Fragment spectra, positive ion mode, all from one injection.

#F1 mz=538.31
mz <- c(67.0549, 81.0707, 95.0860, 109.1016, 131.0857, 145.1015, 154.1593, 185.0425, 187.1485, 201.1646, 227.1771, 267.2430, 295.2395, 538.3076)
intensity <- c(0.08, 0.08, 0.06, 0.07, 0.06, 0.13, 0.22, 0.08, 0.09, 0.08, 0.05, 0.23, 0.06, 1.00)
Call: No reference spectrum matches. Formula: undetermined. Low-mass fragments fit 154.1593 C10H20N+, 131.0857 C10H11+, 109.1016 C8H13+, 95.0860 C7H11+, 81.0707 C6H9+, 67.0549 C5H7+. Observed at 343 s.

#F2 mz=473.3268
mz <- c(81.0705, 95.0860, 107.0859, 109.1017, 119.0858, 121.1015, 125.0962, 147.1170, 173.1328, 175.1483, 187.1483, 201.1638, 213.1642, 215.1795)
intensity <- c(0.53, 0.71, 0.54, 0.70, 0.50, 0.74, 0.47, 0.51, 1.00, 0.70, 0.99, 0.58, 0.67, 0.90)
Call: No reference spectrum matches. Formula: undetermined. Low-mass fragments fit 173.1328 C13H17+, 119.0858 C9H11+, 109.1017 C8H13+, 107.0859 C8H11+, 95.0860 C7H11+, 81.0705 C6H9+. Observed at 339 s.

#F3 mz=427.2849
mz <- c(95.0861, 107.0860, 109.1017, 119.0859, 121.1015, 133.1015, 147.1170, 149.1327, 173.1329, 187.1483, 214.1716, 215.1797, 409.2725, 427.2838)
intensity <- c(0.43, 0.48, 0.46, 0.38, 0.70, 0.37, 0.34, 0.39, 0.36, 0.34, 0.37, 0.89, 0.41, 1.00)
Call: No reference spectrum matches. Formula: undetermined. Low-mass fragments fit 173.1329 C13H17+, 119.0859 C9H11+, 109.1017 C8H13+, 107.0860 C8H11+, 95.0861 C7H11+. Observed at 340 s.

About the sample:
Organism or sample type: Euphorbiaceae
Mass spectrometer: Q-Exactive Plus
Preparation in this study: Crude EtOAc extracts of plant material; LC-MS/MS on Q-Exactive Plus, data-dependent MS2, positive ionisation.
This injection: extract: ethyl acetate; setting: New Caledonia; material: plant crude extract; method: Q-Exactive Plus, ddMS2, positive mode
Data set: New Caledonian Euphorbiaceae part2
